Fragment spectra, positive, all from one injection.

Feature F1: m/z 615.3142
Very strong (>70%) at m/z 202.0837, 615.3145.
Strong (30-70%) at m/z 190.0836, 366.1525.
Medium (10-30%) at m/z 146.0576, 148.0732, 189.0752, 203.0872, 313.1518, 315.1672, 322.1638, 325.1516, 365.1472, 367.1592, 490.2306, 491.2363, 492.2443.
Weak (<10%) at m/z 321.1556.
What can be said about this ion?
[M+Na]+ of C33H44N4O6; best candidate, uncertain: Urobilinogen, CCC1=C(C)C(Cc2[nH]c(Cc3[nH]c(CC4NC(=O)C(C)=C4CC)c(C)c3CCC(=O)O)c(CCC(=O)O)c2C)NC1=O. Likely class: Tetrapyrroles and derivatives. It comes off at 194 s.
Assigned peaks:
146.0576 C7H9NNaO+
148.0732 C7H11NNaO+
190.0836 C9H13NNaO2+
202.0837 C10H13NNaO2+
491.2363 C26H34N3NaO5+•
492.2443 C26H35N3NaO5+ loss of C7H9NO
615.3145 C33H44N4NaO6+ precursor
Ranked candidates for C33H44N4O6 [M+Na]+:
Urobilinogen, CCC1=C(C)C(Cc2[nH]c(Cc3[nH]c(CC4NC(=O)C(C)=C4CC)c(C)c3CCC(=O)O)c(CCC(=O)O)c2C)NC1=O 64%
CCC1=C(C)C(Cc2[nH]c(Cc3[nH]c(CC4NC(=O)C(CC)=C4C)c(C)c3CCC(=O)O)c(CCC(=O)O)c2C)NC1=O 4%
something else 32%

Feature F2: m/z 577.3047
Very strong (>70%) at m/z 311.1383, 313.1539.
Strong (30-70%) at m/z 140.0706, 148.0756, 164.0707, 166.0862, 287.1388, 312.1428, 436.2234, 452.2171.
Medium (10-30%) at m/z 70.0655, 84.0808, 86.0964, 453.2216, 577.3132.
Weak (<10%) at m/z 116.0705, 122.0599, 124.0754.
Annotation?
Tentative composition C32H41N4O6+. It comes off at 196 s.
Assigned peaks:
70.0655 C4H8N+
84.0808 C5H10N+
86.0964 C5H12N+
116.0705 C5H10NO2+
122.0599 C7H8NO+
124.0754 C7H10NO+
140.0706 C7H10NO2+
148.0756 C9H10NO+
164.0707 C9H10NO2+
166.0862 C9H12NO2+
287.1388 C16H19N2O3+
311.1383 C18H19N2O3+
313.1539 C18H21N2O3+
436.2234 C25H30N3O4+ loss of C7H11NO2
452.2171 C25H30N3O5+ loss of C7H11NO

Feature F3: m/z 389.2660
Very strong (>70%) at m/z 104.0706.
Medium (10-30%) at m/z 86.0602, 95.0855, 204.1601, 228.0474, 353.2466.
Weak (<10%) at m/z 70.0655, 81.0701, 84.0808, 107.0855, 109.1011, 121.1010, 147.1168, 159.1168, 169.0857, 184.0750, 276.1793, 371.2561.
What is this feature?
The ion is C24H37O4+. A better scan would help confirm this. Some main peaks are unassigned, so the spectrum may be mixed. It comes off at 196 s.

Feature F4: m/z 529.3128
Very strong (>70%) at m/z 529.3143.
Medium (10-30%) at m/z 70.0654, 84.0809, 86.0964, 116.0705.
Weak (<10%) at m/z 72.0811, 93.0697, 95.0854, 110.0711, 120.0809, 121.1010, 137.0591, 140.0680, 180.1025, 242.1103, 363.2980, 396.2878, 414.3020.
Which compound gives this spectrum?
By mass alone: 121.1010 C9H13+, 120.0809 C8H10N+, 116.0705 C5H10NO2+, 95.0854 C7H11+, 93.0697 C7H9+, 86.0964 C5H12N+, 84.0809 C5H10N+, 72.0811 C4H10N+, 70.0654 C4H8N+. It comes off at 197 s.

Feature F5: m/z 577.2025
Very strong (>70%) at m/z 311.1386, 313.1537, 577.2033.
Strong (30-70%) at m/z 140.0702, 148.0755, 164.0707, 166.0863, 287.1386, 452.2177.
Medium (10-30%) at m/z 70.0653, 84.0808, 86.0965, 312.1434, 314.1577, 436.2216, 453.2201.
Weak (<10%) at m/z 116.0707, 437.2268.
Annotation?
By mass alone: 116.0707 C5H10NO2+, 86.0965 C5H12N+, 84.0808 C5H10N+, 70.0653 C4H8N+. Candidate ion formulas, none certain: C27H33N2O12+ (96% of fragment height). It comes off at 197 s.

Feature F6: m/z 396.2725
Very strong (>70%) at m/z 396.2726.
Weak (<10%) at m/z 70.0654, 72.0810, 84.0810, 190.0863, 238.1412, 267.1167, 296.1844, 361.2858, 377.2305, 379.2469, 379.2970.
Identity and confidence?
Tentative composition C20H39NNaO5+. Another ion of the same compound would help confirm this. It comes off at 198 s.
Assigned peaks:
70.0654 C4H8N+
72.0810 C4H10N+
84.0810 C5H10N+
238.1412 C11H21NNaO3+ loss of C9H18O2
296.1844 C14H27NNaO4+ loss of C6H12O
379.2469 C20H36NaO5+ loss of NH3
396.2726 C20H39NNaO5+ precursor

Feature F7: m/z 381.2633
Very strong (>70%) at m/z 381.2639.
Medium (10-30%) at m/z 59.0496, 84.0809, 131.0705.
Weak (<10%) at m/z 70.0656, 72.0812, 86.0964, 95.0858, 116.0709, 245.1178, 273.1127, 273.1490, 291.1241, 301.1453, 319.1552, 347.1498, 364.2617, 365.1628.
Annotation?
By mass alone: 131.0705 C6H11O3+, 116.0709 C5H10NO2+, 95.0858 C7H11+, 86.0964 C5H12N+, 84.0809 C5H10N+, 72.0812 C4H10N+, 70.0656 C4H8N+, 59.0496 C3H7O+. It comes off at 198 s.

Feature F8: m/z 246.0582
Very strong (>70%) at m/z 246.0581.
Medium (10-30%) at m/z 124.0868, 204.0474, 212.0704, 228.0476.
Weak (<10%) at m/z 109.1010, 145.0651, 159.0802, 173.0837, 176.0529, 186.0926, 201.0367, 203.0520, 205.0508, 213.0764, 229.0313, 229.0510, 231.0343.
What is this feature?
Ion C13H12NO2S+, likely [M+H]+ of C13H11NO2S; structure open. It comes off at 199 s.
Assigned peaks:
145.0651 C10H9O+ loss of C3H3NOS
159.0802 C11H11O+ loss of C2HNOS
176.0529 C10H10NS+ loss of C3H2O2
201.0367 C12H9OS+ loss of CH3NO
203.0520 C12H11OS+ loss of HNCO
204.0474 C11H10NOS+ loss of C2H2O
212.0704 C13H10NO2+ loss of H2S
228.0476 C13H10NOS+ loss of H2O
229.0313 C13H9O2S+ loss of NH3
246.0581 C13H12NO2S+ precursor

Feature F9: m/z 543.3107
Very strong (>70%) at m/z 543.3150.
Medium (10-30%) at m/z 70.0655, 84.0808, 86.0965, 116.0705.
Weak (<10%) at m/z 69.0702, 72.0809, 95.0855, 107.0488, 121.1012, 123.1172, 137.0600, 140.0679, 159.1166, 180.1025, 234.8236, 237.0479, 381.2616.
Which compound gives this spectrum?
By mass alone: 159.1166 C12H15+, 123.1172 C9H15+, 121.1012 C9H13+, 116.0705 C5H10NO2+, 95.0855 C7H11+, 86.0965 C5H12N+, 84.0808 C5H10N+, 72.0809 C4H10N+, 70.0655 C4H8N+, 69.0702 C5H9+. Candidate ion formulas, none certain: C27H47N2O7S+ (92% of fragment height); C23H47N2O12+ (92% of fragment height). It comes off at 201 s.

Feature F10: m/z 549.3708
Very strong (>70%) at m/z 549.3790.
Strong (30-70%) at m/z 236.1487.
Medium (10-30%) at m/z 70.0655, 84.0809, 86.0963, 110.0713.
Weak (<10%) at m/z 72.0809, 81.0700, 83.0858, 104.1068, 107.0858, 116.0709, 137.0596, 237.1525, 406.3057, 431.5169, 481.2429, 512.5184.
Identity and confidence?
By mass alone: 116.0709 C5H10NO2+, 107.0858 C8H11+, 104.1068 C5H14NO+, 86.0963 C5H12N+, 84.0809 C5H10N+, 83.0858 C6H11+, 81.0700 C6H9+, 72.0809 C4H10N+, 70.0655 C4H8N+. It comes off at 202 s.

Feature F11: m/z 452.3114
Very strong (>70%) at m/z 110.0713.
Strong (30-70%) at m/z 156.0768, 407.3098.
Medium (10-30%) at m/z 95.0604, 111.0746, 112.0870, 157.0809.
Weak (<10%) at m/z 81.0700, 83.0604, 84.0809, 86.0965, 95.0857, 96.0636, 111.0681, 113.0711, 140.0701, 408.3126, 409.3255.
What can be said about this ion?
Ion C24H42N3O5+, likely [M+H]+ of C24H41N3O5; structure open. Likely class: Carboxylic acids and derivatives. It comes off at 203 s.
Assigned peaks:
83.0604 C4H7N2+
95.0604 C5H7N2+
110.0713 C5H8N3+
112.0870 C5H10N3+
156.0768 C6H10N3O2+
Ranked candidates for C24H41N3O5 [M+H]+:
O=C(O)CCCCCCCCCCCCCCCCC(=O)NC(Cc1cnc[nH]1)C(=O)O (in silico) 9%
O=C(CCCCCCCC1OC1CCCCCCCCO)NC(Cc1cnc[nH]1)C(=O)O (in silico) 7%
something else 84%

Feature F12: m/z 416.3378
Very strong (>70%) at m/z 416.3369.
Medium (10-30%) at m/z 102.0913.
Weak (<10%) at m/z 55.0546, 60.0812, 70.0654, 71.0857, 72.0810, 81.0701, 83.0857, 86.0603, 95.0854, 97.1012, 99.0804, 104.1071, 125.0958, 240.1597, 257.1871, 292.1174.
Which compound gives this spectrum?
Tentative composition C23H46NO5+. A better scan would help confirm this. It comes off at 204 s.
Assigned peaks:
55.0546 C4H7+
60.0812 C3H10N+
70.0654 C4H8N+
71.0857 C5H11+
72.0810 C4H10N+
81.0701 C6H9+
83.0857 C6H11+
86.0603 C4H8NO+
95.0854 C7H11+
97.1012 C7H13+
99.0804 C6H11O+
102.0913 C5H12NO+
104.1071 C5H14NO+
125.0958 C8H13O+
416.3369 C23H46NO5+ precursor

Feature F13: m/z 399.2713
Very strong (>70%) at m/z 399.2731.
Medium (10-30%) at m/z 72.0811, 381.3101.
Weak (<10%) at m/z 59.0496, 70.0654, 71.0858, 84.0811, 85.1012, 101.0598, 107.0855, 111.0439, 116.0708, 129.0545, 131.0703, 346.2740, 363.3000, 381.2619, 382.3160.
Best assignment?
Neutral losses: H2O to 381.2619. By mass alone: 116.0708 C5H10NO2+, 107.0855 C8H11+, 85.1012 C6H13+, 84.0811 C5H10N+, 72.0811 C4H10N+, 71.0858 C5H11+, 70.0654 C4H8N+, 59.0496 C3H7O+. It comes off at 204 s.

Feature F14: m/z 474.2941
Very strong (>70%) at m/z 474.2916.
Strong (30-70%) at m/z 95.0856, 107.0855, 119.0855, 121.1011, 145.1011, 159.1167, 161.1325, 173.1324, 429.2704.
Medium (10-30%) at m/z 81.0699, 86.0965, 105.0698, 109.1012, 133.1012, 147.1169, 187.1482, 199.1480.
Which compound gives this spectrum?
Ion C24H41N3NaO5+, likely [M+Na]+ of C24H41N3O5; structure open. Another ion of the same compound would help confirm this. It comes off at 205 s.
Assigned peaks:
81.0699 C6H9+
86.0965 C5H12N+
95.0856 C7H11+
105.0698 C8H9+
107.0855 C8H11+
109.1012 C8H13+
119.0855 C9H11+
121.1011 C9H13+
133.1012 C10H13+
145.1011 C11H13+
147.1169 C11H15+
159.1167 C12H15+
161.1325 C12H17+
173.1324 C13H17+
187.1482 C14H19+
199.1480 C15H19+
429.2704 C23H38N2NaO4+ loss of CH3NO
474.2916 C24H41N3NaO5+ precursor

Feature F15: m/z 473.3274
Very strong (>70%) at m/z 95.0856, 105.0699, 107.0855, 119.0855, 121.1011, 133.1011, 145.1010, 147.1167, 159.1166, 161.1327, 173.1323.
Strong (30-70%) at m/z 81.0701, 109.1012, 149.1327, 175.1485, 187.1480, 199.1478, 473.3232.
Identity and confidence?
By mass alone: 173.1323 C13H17+, 161.1327 C12H17+, 159.1166 C12H15+, 149.1327 C11H17+, 147.1167 C11H15+, 145.1010 C11H13+, 133.1011 C10H13+, 121.1011 C9H13+, 119.0855 C9H11+, 109.1012 C8H13+, 107.0855 C8H11+, 105.0699 C8H9+, 95.0856 C7H11+, 81.0701 C6H9+. It comes off at 206 s.

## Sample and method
Organism: Mus musculus
MS platform: Q Exactive
Run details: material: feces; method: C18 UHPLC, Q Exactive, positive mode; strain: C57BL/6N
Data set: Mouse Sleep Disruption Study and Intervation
